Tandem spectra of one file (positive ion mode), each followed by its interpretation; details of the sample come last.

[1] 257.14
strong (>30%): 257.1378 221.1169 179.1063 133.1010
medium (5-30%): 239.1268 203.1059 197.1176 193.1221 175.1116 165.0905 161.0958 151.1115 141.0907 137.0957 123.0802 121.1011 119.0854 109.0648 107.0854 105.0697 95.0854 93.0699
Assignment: By mass alone: 151.1115 C10H15O+, 141.0907 C8H13O2+, 137.0957 C9H13O+, 123.0802 C8H11O+, 121.1011 C9H13+, 119.0854 C9H11+, 109.0648 C7H9O+, 107.0854 C8H11+, 105.0697 C8H9+, 95.0854 C7H11+, 93.0699 C7H9+. RT 347 s.

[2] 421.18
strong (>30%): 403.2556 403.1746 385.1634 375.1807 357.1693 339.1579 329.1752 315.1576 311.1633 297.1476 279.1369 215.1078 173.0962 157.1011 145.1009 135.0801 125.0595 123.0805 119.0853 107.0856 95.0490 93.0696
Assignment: By mass alone: 157.1011 C12H13+, 135.0801 C9H11O+, 125.0595 C7H9O2+, 123.0805 C8H11O+, 119.0853 C9H11+, 107.0856 C8H11+, 95.0490 C6H7O+, 93.0696 C7H9+. RT 348 s.

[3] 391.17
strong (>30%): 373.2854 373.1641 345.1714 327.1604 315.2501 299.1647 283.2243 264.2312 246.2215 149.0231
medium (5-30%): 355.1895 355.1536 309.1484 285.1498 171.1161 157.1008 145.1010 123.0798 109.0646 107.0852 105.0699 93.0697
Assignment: By mass alone: 171.1161 C13H15+, 157.1008 C12H13+, 123.0798 C8H11O+, 109.0646 C7H9O+, 107.0852 C8H11+, 105.0699 C8H9+, 93.0697 C7H9+. RT 351 s.

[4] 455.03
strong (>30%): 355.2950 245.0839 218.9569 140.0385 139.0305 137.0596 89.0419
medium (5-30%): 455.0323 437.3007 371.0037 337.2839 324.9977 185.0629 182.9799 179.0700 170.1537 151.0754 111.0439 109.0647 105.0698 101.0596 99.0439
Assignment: By mass alone: 170.1537 C10H20NO+, 151.0754 C9H11O2+, 137.0596 C8H9O2+, 111.0439 C6H7O2+, 109.0647 C7H9O+, 105.0698 C8H9+, 101.0596 C5H9O2+, 99.0439 C5H7O2+. RT 357 s.

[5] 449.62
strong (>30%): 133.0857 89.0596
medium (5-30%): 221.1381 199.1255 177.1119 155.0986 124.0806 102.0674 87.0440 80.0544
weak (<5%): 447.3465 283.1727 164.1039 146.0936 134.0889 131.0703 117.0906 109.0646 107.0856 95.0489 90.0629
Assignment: By mass alone: 89.0596 C4H9O2+, 87.0440 C4H7O2+. RT 358 s.

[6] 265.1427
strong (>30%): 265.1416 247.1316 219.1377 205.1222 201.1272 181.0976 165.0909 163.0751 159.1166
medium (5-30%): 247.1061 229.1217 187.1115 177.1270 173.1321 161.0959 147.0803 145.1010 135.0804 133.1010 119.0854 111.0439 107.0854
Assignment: By mass alone: 173.1321 C13H17+, 165.0909 C10H13O2+, 159.1166 C12H15+, 135.0804 C9H11O+, 119.0854 C9H11+, 111.0439 C6H7O2+, 107.0854 C8H11+. RT 362 s.

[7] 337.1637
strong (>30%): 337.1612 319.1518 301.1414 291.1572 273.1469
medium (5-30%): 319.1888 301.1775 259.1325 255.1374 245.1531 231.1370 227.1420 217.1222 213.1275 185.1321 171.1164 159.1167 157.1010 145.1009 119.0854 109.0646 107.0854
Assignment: By mass alone: 171.1164 C13H15+, 159.1167 C12H15+, 157.1010 C12H13+, 119.0854 C9H11+, 109.0646 C7H9O+, 107.0854 C8H11+. RT 370 s.

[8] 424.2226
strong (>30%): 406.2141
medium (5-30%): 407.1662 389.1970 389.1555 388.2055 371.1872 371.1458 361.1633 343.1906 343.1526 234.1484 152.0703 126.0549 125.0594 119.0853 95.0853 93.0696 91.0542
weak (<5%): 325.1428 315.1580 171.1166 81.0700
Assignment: By mass alone: 152.0703 C8H10NO2+, 126.0549 C6H8NO2+, 125.0594 C7H9O2+, 119.0853 C9H11+, 95.0853 C7H11+, 93.0696 C7H9+, 91.0542 C7H7+. RT 370 s.

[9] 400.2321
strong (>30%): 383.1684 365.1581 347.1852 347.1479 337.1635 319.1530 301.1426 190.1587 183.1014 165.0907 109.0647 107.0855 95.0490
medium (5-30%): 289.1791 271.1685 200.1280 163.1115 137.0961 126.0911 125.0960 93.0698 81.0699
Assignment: By mass alone: 165.0907 C10H13O2+, 163.1115 C11H15O+, 137.0961 C9H13O+, 126.0911 C7H12NO+, 125.0960 C8H13O+, 109.0647 C7H9O+, 107.0855 C8H11+, 95.0490 C6H7O+, 93.0698 C7H9+, 81.0699 C6H9+. RT 374 s.

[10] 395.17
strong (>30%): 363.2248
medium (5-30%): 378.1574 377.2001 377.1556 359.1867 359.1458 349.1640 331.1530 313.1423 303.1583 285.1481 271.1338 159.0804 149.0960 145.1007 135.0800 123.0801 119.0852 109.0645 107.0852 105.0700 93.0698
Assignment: By mass alone: 149.0960 C10H13O+, 135.0800 C9H11O+, 123.0801 C8H11O+, 119.0852 C9H11+, 109.0645 C7H9O+, 107.0852 C8H11+, 105.0700 C8H9+, 93.0698 C7H9+. RT 375 s.

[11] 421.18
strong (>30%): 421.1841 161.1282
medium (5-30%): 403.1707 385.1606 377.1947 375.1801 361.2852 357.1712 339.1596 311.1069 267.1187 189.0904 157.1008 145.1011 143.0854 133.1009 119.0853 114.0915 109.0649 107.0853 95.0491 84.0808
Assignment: By mass alone: 161.1282 C7H17N2O2+, 157.1008 C12H13+, 143.0854 C11H11+, 119.0853 C9H11+, 114.0915 C6H12NO+, 109.0649 C7H9O+, 107.0853 C8H11+, 95.0491 C6H7O+, 84.0808 C5H10N+. RT 375 s.

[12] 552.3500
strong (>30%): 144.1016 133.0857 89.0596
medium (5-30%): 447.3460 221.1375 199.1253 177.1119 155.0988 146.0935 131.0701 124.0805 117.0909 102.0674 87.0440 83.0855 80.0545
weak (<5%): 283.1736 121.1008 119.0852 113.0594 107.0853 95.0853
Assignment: By mass alone: 144.1016 C7H14NO2+, 131.0701 C6H11O3+, 117.0909 C6H13O2+, 89.0596 C4H9O2+, 87.0440 C4H7O2+, 83.0855 C6H11+. RT 380 s.

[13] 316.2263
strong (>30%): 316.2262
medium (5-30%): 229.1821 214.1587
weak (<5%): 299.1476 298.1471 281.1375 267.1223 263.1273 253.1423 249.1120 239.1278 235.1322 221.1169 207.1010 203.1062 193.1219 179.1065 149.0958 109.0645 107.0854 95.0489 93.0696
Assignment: By mass alone: 149.0958 C10H13O+, 109.0645 C7H9O+, 107.0854 C8H11+, 95.0489 C6H7O+, 93.0696 C7H9+. RT 380 s.

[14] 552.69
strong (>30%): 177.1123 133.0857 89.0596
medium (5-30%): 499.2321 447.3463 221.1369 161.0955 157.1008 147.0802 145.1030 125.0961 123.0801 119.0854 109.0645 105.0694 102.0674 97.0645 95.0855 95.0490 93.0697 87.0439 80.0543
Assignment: By mass alone: 157.1008 C12H13+, 125.0961 C8H13O+, 123.0801 C8H11O+, 119.0854 C9H11+, 109.0645 C7H9O+, 105.0694 C8H9+, 97.0645 C6H9O+, 95.0855 C7H11+, 95.0490 C6H7O+, 93.0697 C7H9+, 89.0596 C4H9O2+, 87.0439 C4H7O2+. RT 381 s.

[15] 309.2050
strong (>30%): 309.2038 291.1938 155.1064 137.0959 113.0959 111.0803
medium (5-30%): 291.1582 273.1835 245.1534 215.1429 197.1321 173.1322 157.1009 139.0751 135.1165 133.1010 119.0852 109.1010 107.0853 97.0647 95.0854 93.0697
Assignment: Possibly a dimer of the ion at 155.1064. By mass alone: 173.1322 C13H17+, 155.1064 C9H15O2+, 139.0751 C8H11O2+, 137.0959 C9H13O+, 135.1165 C10H15+, 119.0852 C9H11+, 113.0959 C7H13O+, 111.0803 C7H11O+, 109.1010 C8H13+, 107.0853 C8H11+, 97.0647 C6H9O+, 95.0854 C7H11+, 93.0697 C7H9+. RT 391 s.

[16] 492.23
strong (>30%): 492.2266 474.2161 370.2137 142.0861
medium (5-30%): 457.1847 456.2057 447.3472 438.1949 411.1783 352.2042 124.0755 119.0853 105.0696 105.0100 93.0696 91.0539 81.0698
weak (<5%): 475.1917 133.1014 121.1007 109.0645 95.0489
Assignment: By mass alone: 142.0861 C7H12NO2+, 124.0755 C7H10NO+, 119.0853 C9H11+, 105.0696 C8H9+, 93.0696 C7H9+, 91.0539 C7H7+, 81.0698 C6H9+. RT 391 s.

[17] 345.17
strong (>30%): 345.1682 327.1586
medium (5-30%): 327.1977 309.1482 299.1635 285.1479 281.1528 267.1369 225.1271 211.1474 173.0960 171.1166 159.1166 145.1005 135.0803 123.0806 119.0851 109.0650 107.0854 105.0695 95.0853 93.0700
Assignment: By mass alone: 171.1166 C13H15+, 159.1166 C12H15+, 135.0803 C9H11O+, 123.0806 C8H11O+, 119.0851 C9H11+, 109.0650 C7H9O+, 107.0854 C8H11+, 105.0695 C8H9+, 95.0853 C7H11+, 93.0700 C7H9+. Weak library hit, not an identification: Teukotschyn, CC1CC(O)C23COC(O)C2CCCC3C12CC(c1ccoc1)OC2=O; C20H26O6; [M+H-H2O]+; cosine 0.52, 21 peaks. RT 403 s.

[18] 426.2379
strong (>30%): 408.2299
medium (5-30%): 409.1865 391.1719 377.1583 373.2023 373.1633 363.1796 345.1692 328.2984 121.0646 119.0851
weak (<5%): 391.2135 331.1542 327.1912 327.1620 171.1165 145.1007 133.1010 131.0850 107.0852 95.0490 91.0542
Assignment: By mass alone: 121.0646 C8H9O+, 119.0851 C9H11+. RT 405 s.

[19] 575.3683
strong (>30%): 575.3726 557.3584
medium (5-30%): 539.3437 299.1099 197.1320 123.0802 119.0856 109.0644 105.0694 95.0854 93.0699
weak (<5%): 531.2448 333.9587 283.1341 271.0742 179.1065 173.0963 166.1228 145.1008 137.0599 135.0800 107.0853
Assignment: By mass alone: 166.1228 C10H16NO+, 137.0599 C8H9O2+, 135.0800 C9H11O+, 123.0802 C8H11O+, 119.0856 C9H11+, 109.0644 C7H9O+, 107.0853 C8H11+, 105.0694 C8H9+, 95.0854 C7H11+, 93.0699 C7H9+. RT 405 s.

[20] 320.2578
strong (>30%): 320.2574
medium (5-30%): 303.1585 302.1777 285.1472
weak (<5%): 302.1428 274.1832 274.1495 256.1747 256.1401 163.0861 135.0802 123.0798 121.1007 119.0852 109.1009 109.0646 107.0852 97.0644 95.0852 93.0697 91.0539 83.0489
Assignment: By mass alone: 135.0802 C9H11O+, 123.0798 C8H11O+, 121.1007 C9H13+, 119.0852 C9H11+, 109.1009 C8H13+, 109.0646 C7H9O+, 107.0852 C8H11+, 97.0644 C6H9O+, 95.0852 C7H11+, 93.0697 C7H9+, 91.0539 C7H7+, 83.0489 C5H7O+. RT 413 s.

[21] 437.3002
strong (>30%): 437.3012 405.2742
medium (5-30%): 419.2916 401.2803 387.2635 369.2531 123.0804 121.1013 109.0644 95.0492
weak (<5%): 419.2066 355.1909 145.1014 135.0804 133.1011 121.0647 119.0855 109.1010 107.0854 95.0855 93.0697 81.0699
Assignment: By mass alone: 135.0804 C9H11O+, 123.0804 C8H11O+, 121.1013 C9H13+, 121.0647 C8H9O+, 119.0855 C9H11+, 109.1010 C8H13+, 109.0644 C7H9O+, 107.0854 C8H11+, 95.0855 C7H11+, 95.0492 C6H7O+, 93.0697 C7H9+, 81.0699 C6H9+. RT 419 s.

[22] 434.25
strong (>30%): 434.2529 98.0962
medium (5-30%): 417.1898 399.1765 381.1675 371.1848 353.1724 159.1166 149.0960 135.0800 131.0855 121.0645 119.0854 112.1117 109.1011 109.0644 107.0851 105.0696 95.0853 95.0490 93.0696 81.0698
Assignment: By mass alone: 159.1166 C12H15+, 149.0960 C10H13O+, 135.0800 C9H11O+, 131.0855 C10H11+, 121.0645 C8H9O+, 119.0854 C9H11+, 112.1117 C7H14N+, 109.1011 C8H13+, 109.0644 C7H9O+, 107.0851 C8H11+, 105.0696 C8H9+, 98.0962 C6H12N+, 95.0853 C7H11+, 95.0490 C6H7O+, 93.0696 C7H9+, 81.0698 C6H9+. RT 421 s.
